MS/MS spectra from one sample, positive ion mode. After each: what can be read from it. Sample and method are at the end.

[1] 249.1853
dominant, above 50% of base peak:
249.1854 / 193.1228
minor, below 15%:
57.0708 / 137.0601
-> Likely 3',5'-Bis(tert-butyl)-4'-hydroxyacetophenone, CC(=O)c1cc(C(C)(C)C)c(O)c(C(C)(C)C)c1 (C16H24O2, [M+H]+). (p = 0.76). Observed at 662 s.
Structure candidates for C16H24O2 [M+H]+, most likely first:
3',5'-Bis(tert-butyl)-4'-hydroxyacetophenone, CC(=O)c1cc(C(C)(C)C)c(O)c(C(C)(C)C)c1, p=0.76
1-(3,5-ditert-butyl-2-hydroxyphenyl)ethanone, CC(=O)c1cc(C(C)(C)C)cc(C(C)(C)C)c1O, p=0.03
7-tert-butyl-2,2,8-trimethyl-3,4-dihydrochromen-6-ol, Cc1c2c(cc(O)c1C(C)(C)C)CCC(C)(C)O2, p=0.03
other, p=0.18
Peak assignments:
249.1854 = precursor
193.1228 = C12H17O2+
137.0601 = C8H9O2+
57.0708 = C4H9+

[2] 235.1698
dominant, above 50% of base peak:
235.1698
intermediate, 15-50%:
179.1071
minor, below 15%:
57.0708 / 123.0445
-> Likely 3,5-Ditert-butyl-4-hydroxybenzaldehyde, CC(C)(C)c1cc(C=O)cc(C(C)(C)C)c1O (C15H22O2, [M+H]+). (p = 0.88). Observed at 663 s.
Structure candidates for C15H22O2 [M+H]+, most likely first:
3,5-Ditert-butyl-4-hydroxybenzaldehyde, CC(C)(C)c1cc(C=O)cc(C(C)(C)C)c1O, p=0.88
3,5-Di-tert-butylsalicylaldehyde, CC(C)(C)c1cc(C=O)c(O)c(C(C)(C)C)c1, p=0.06
other, p=0.06
Peak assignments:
235.1698 = precursor
179.1071 = C11H15O2+
123.0445 = C7H7O2+
57.0708 = C4H9+

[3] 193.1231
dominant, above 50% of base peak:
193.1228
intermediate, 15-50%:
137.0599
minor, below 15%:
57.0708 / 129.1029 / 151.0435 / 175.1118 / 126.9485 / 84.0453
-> Precursor loses H2O to 175.1118, C4H8 to 137.0599. Observed at 664 s.

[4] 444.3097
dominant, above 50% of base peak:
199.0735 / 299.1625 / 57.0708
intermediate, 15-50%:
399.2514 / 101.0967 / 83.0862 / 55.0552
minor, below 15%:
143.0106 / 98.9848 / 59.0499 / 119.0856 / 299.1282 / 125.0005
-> Likely formula C20H43O7P ([M+NH4]+, ion C20H47NO7P+). Class: Organic phosphoric acids and derivatives. (p = 0.88). Observed at 670 s.
Peak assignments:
399.2514 = C18H40O7P+
299.1625 = C12H28O6P+
199.0735 = C6H16O5P+
143.0106 = C2H8O5P+
125.0005 = C2H6O4P+
119.0856 = C9H11+
101.0967 = C6H13O+
98.9848 = H4O4P+
83.0862 = C6H11+
59.0499 = C3H7O+
57.0708 = C4H9+
55.0552 = C4H7+

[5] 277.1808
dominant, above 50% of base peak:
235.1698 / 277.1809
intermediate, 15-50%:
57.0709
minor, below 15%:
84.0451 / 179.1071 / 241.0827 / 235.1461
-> Likely formula C17H24O3 ([M+H]+, ion C17H25O3+). (p = 0.79). Observed at 671 s.
Structure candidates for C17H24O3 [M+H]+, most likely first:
(2,6-ditert-butyl-4-formylphenyl) acetate, CC(=O)Oc1c(C(C)(C)C)cc(C=O)cc1C(C)(C)C, p=0.38
(2,4-ditert-butyl-6-formylphenyl) acetate, CC(=O)Oc1c(C=O)cc(C(C)(C)C)cc1C(C)(C)C, p=0.05
(3,6-ditert-butyl-2-formylphenyl) acetate, CC(=O)Oc1c(C(C)(C)C)ccc(C(C)(C)C)c1C=O, p=0.03
CC(=O)OC=C1C=C(C(C)(C)C)C(=O)C(C(C)(C)C)=C1, p=0.03
other, p=0.51
Peak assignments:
277.1809 = precursor
235.1698 = C15H23O2+
179.1071 = C11H15O2+
57.0709 = C4H9+

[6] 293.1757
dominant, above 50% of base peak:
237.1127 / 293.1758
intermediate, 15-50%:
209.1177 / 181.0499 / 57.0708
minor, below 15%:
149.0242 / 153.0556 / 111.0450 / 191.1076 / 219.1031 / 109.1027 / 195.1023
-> Likely formula C17H24O4 ([M+H]+, ion C17H25O4+). (p = 0.81). Observed at 672 s.
Peak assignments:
293.1758 = precursor
237.1127 = C13H17O4+
219.1031 = C13H15O3+
209.1177 = C12H17O3+
195.1023 = C11H15O3+
191.1076 = C12H15O2+
181.0499 = C9H9O4+
153.0556 = C8H9O3+
149.0242 = C8H5O3+
111.0450 = C6H7O2+
57.0708 = C4H9+

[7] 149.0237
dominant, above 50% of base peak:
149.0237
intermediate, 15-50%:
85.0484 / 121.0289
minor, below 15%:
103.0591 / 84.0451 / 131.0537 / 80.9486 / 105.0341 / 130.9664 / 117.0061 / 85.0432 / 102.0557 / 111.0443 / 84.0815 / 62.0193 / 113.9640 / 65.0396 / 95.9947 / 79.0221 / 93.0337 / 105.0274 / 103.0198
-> Precursor loses CO to 121.0289, CO2 to 105.0341. Low-mass fragments fit 102.0557 C4H8NO2+, 93.0337 C6H5O+, 84.0451 C4H6NO+. Commonly read as 84.0451 (glutamate or glutamine fragment), though other structures fit. Observed at 678 s.

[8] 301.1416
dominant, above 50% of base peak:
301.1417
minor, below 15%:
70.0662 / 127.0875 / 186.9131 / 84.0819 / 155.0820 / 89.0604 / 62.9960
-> Best ion formula, uncertain: C14H17N6O2+. A better scan would help confirm this. (p = 0.73). Observed at 678 s.
Structure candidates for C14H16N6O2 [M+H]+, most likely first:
CC1(C)NC(=O)N(CCn2nnc(-c3ccccc3)n2)C1=O, p=0.13
other, p=0.87
Peak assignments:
301.1417 = precursor
155.0820 = C7H11N2O2+
127.0875 = C6H11N2O+
84.0819 = C5H10N+
70.0662 = C4H8N+

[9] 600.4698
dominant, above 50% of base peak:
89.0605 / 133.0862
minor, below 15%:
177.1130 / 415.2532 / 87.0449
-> [M+NH4]+ of C30H62O10; probably Polidocanol, CCCCCCCCCCCCOCCOCCOCCOCCOCCOCCOCCOCCOCCO or a near isomer. (p = 0.86). Observed at 684 s.
Structure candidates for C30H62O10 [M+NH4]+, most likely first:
Polidocanol, CCCCCCCCCCCCOCCOCCOCCOCCOCCOCCOCCOCCOCCO, p=0.86
other, p=0.14
Peak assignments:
177.1130 = C8H17O4+
133.0862 = C6H13O3+
89.0605 = C4H9O2+
87.0449 = C4H7O2+

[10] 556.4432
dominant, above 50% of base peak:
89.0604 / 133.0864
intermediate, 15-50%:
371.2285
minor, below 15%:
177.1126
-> [M+NH4]+ of C28H58O9; probably Octaethylene glycol monododecyl ether, CCCCCCCCCCCCOCCOCCOCCOCCOCCOCCOCCOCCO or a near isomer. (p = 0.74). Observed at 685 s.
Structure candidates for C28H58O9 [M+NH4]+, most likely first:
Octaethylene glycol monododecyl ether, CCCCCCCCCCCCOCCOCCOCCOCCOCCOCCOCCOCCO, p=0.74
other, p=0.26
Peak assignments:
371.2285 = C16H35O9+
177.1126 = C8H17O4+
133.0864 = C6H13O3+
89.0604 = C4H9O2+

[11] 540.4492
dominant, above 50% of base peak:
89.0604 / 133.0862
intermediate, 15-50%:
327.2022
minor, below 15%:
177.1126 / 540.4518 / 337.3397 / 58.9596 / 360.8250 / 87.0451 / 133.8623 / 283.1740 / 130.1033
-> Tentatively CCCCCCCCCCCCCCOCCOCCOCCOCCOCCOCCOCCO or a related isomer (C28H58O8, [M+NH4]+). (p = 0.60). Observed at 686 s.
Structure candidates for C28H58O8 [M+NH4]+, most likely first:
CCCCCCCCCCCCCCOCCOCCOCCOCCOCCOCCOCCO, p=0.60
other, p=0.40
Peak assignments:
540.4518 = precursor
327.2022 = C14H31O8+
87.0451 = C4H7O2+

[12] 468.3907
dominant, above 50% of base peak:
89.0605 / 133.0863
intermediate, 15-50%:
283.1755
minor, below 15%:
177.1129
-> Likely formula C24H50O7 ([M+NH4]+, ion C24H54NO7+). (p = 0.84). Observed at 687 s.
Structure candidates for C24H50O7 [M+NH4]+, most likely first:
Hexaethylene glycol monododecyl ether, CCCCCCCCCCCCOCCOCCOCCOCCOCCOCCO, p=0.38
CCCCCCCCCCC(C)OCCOCCOCCOCCOCCOCCO (in silico), p=0.05
other, p=0.57
Peak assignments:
283.1755 = C12H27O7+

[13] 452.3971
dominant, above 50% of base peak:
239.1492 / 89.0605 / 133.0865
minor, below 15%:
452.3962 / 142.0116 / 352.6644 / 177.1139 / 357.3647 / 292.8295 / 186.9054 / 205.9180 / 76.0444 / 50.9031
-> [M+NH4]+ of C24H50O6; probably CCCCCCCCCCCCCCOCCOCCOCCOCCOCCO or a near isomer. Class: Organooxygen compounds. (p = 0.73). Observed at 688 s.
Structure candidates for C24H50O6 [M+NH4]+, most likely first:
CCCCCCCCCCCCCCOCCOCCOCCOCCOCCO, p=0.73
other, p=0.27
Peak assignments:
452.3962 = precursor
239.1492 = C10H23O6+

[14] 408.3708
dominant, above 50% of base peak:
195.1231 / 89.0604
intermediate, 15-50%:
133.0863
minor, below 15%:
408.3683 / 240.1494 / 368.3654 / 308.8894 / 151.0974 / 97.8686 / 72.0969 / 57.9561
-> Likely formula C22H46O5 ([M+NH4]+, ion C22H50NO5+). (p = 0.83). Observed at 689 s.
Structure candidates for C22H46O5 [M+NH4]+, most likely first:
2-[2-[2-(2-tetradecoxyethoxy)ethoxy]ethoxy]ethanol, CCCCCCCCCCCCCCOCCOCCOCCOCCO, p=0.30
CCCCCCCCCCCCC(C)OCCOCCOCCOCCO (in silico), p=0.03
other, p=0.67
Peak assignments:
408.3683 = precursor
195.1231 = C8H19O5+
151.0974 = C6H15O4+

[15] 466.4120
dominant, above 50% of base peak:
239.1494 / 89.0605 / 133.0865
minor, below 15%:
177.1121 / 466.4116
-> Likely formula C25H52O6 ([M+NH4]+, ion C25H56NO6+). (p = 0.89). Observed at 701 s.
Structure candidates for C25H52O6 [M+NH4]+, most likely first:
CCCCCCCCCCCCCCCOCCOCCOCCOCCOCCO, p=0.29
CCCCCCCCCCCCCC(C)OCCOCCOCCOCCOCCO (in silico), p=0.06
other, p=0.65
Peak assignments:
466.4116 = precursor
239.1494 = C10H23O6+

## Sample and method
Source: Bacteroides vulgatus
Instrument: Q Exactive
Sample: extract: methanol-water 4:1; treatment: chemical mixture added; strain: ATCC 8482; time: 24 h; method: C18 reverse phase, positive ESI, Q Exactive
Dataset: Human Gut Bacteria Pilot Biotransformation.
